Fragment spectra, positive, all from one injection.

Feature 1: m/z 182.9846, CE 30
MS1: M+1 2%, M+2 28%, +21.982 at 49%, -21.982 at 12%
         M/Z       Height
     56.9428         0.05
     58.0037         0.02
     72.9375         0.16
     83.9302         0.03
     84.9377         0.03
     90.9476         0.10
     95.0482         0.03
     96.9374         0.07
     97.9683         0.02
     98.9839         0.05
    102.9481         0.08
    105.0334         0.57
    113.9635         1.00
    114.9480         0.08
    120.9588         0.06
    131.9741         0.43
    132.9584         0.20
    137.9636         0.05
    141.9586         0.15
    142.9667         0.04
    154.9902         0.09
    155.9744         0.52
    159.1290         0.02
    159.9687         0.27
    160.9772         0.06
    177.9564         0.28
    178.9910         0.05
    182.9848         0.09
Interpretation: Likely inorganic or metal-containing ion. Estimated probability 0.80. RT = 18.6 min

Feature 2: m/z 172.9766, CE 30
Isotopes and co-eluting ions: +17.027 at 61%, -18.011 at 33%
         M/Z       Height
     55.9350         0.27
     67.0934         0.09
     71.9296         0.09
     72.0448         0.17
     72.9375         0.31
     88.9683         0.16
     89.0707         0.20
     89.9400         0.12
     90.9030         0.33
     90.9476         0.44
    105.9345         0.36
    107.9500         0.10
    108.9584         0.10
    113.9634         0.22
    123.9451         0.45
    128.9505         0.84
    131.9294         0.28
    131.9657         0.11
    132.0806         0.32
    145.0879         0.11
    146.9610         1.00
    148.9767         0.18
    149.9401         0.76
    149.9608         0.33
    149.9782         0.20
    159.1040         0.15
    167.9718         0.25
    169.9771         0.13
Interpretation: Likely inorganic or metal-containing ion. Estimated probability 0.80. RT = 18.5 min

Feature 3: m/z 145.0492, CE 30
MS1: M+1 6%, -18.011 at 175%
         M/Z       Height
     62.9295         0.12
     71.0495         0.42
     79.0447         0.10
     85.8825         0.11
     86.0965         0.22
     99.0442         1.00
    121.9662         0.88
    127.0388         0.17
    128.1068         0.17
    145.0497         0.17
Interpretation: Mass differences fit H2O to 127.0388, CH2O2 to 99.0442, C2H2O3 to 71.0495. Small ions: 127.0388 C6H7O3+, 99.0442 C5H7O2+, 71.0495 C4H7O+. RT = 18.5 min

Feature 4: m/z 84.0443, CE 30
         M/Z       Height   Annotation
     52.0799         0.01
     55.0548         0.02
     56.0501         0.42     C3H6N+
     67.0168         0.02     C4H3O+
     67.0546         0.03
     71.9608         0.01
     84.0445         1.00 C4H6NO+ (precursor)
Interpretation: Likely formula C4H5NO ([M+H]+, ion C4H6NO+). Estimated probability 0.80. The spectrum may be mixed. RT = 18.5 min

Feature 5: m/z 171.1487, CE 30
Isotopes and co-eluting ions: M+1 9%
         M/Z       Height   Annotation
     55.0548         0.06      C4H7+
     69.0703         0.11      C5H9+
     72.0447         0.77    C3H6NO+
     72.9373         0.02
     83.0856         0.19     C6H11+
     89.0708         0.91   C3H9N2O+
     89.9397         0.09
     90.9475         0.04
    107.9502         0.09
    125.9607         0.12
    130.9662         0.20
    131.9740         0.02
    148.9768         0.51
    166.9874         0.14
    171.1489         1.00 C9H19N2O+ (precursor)
Interpretation: Tentatively 3-Cyclohexyl-1,1-dimethylurea, CN(C)C(=O)NC1CCCCC1 (C9H18N2O, [M+H]+). Estimated probability 0.59. RT = 18.4 min.
Structure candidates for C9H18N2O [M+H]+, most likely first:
3-Cyclohexyl-1,1-dimethylurea, CN(C)C(=O)NC1CCCCC1 59%
none of these 41%

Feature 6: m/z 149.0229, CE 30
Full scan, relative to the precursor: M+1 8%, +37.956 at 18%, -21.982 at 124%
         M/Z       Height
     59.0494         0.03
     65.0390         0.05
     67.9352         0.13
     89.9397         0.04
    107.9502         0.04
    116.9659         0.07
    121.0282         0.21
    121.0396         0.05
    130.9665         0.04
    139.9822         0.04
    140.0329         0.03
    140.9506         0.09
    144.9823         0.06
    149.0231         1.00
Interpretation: Composition C8H5O3+; not identified further. RT = 18.5 min

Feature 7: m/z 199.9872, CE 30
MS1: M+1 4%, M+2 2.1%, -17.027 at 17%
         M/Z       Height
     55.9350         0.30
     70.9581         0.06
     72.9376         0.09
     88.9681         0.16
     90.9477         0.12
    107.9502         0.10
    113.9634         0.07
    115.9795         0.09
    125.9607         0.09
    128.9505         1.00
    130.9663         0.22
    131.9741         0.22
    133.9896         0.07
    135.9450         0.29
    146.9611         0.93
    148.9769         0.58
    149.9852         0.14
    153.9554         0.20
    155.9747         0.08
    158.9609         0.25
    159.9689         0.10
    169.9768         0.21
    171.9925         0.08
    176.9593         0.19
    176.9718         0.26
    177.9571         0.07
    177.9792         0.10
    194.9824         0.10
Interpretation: Likely inorganic or metal-containing ion. Estimated probability 0.80. RT = 18.4 min

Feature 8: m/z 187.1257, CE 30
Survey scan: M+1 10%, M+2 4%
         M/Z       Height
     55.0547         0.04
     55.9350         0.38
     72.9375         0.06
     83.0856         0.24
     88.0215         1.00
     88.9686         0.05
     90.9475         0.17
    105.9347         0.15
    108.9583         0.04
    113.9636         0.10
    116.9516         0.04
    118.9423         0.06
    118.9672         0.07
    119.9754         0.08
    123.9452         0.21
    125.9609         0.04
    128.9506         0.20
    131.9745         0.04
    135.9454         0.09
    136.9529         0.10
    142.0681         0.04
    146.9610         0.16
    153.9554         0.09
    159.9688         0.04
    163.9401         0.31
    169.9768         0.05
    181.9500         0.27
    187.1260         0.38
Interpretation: Composition C9H19N2S+; not identified further. This scan alone may not settle the call. Much of the strong signal is not assigned to this ion. RT = 18.4 min

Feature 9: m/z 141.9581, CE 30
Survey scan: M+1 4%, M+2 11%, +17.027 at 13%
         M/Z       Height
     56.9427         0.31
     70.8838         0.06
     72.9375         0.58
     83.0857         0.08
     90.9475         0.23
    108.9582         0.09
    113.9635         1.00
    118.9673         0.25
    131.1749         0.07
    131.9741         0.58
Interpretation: Likely inorganic or metal-containing ion. Estimated probability 0.80. RT = 18.4 min

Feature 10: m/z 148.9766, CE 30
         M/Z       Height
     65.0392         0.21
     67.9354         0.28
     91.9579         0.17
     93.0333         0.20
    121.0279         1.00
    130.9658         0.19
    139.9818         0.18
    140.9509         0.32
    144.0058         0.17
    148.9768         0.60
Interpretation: Likely inorganic or metal-containing ion. This scan alone may not settle the call. Estimated probability 0.78. The spectrum may be mixed. RT = 18.4 min

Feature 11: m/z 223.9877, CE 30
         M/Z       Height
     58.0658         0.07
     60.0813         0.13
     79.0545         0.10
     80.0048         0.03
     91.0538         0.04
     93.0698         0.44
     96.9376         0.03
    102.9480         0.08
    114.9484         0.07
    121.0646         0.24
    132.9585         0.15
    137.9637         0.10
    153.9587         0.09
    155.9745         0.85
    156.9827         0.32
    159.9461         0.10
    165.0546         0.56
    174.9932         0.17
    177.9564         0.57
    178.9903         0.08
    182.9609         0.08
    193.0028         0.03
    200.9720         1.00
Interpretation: Likely inorganic or metal-containing ion. This scan alone may not settle the call. Estimated probability 0.78. RT = 18.6 min

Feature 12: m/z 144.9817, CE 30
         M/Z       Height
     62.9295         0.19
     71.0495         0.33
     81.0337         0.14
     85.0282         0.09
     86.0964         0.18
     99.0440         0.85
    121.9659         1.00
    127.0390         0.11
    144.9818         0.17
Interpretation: Likely inorganic or metal-containing ion. This scan alone may not settle the call. Estimated probability 0.76. The spectrum may be mixed. RT = 18.4 min

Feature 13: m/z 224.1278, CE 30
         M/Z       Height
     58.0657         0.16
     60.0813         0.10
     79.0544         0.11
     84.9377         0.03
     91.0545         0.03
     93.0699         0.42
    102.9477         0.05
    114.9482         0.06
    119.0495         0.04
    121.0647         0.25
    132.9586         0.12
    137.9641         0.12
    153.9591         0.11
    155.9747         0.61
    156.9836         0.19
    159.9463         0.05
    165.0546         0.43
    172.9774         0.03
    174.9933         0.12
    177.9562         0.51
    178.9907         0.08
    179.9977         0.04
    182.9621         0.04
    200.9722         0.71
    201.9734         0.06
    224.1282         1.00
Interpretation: Ion formula probably C12H18NO3+. Much of the strong signal is not assigned to this ion. The spectrum may be mixed. RT = 18.6 min

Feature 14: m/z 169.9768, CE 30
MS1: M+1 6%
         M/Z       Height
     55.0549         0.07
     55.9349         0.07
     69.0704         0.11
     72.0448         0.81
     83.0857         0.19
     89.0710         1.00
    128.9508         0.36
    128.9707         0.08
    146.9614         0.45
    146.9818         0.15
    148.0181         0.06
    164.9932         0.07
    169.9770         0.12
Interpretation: Likely inorganic or metal-containing ion. This scan alone may not settle the call. Estimated probability 0.78. RT = 18.5 min

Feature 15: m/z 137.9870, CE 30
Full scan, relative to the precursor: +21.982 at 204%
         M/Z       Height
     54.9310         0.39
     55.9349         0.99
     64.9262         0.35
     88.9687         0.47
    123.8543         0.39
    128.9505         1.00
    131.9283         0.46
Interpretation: Likely inorganic or metal-containing ion. Estimated probability 0.80. RT = 18.4 min

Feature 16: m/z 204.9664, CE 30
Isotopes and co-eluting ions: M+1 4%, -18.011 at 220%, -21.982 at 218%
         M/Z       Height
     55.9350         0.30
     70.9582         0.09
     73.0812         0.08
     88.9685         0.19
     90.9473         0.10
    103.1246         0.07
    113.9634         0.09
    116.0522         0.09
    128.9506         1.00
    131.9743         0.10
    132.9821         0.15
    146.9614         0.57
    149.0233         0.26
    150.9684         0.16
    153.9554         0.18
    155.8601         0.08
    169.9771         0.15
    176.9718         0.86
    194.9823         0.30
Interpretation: Likely inorganic or metal-containing ion. Estimated probability 0.80. RT = 18.5 min

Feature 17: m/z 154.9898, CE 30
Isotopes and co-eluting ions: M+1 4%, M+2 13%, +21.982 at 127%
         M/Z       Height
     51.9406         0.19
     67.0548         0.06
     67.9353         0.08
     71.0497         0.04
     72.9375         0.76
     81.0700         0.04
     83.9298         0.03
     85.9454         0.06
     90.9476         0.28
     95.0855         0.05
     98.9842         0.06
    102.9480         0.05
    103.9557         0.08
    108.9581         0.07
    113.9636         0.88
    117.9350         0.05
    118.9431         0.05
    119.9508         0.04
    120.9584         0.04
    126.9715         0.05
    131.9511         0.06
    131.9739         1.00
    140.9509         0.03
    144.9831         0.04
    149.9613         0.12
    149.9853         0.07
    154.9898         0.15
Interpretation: Likely inorganic or metal-containing ion. Estimated probability 0.80. RT = 18.6 min

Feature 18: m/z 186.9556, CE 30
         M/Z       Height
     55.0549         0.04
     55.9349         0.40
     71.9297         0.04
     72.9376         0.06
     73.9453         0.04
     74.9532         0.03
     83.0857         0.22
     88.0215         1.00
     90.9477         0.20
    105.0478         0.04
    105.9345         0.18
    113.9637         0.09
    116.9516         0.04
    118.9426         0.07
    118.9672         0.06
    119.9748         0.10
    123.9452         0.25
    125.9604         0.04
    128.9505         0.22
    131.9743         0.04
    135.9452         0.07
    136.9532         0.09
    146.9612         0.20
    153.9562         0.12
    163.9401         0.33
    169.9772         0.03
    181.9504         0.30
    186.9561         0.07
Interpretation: Likely inorganic or metal-containing ion. Estimated probability 0.80. The spectrum may be mixed. RT = 18.4 min

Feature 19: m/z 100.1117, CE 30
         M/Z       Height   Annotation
     55.0185         0.04
     55.0548         0.70      C4H7+
     56.0501         1.00     C3H6N+
     57.0705         0.05      C4H9+
     58.0294         0.06
     59.0497         0.05
     59.9307         0.11
     69.0339         0.04
     70.0347         0.05
     72.0446         0.06
     72.0813         0.15    C4H10N+
     82.0653         0.34
     82.0735         0.05
     83.0496         0.06
     83.0858         0.72     C6H11+
     88.0043         0.06
     89.0021         0.09
     90.9107         0.04
     97.0097         0.08
    100.1119         0.10 C6H14N+ (precursor)
Interpretation: Ion formula probably C6H14N+. This spectrum alone may not be enough to confirm it. Estimated probability 0.78. The spectrum may be mixed. RT = 18.6 min.
Structure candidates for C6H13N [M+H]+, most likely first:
Cyclohexylamine, NC1CCCCC1 42%
none of these 58%

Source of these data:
Acquired on: Thermo Scientific Q Exactive Plus
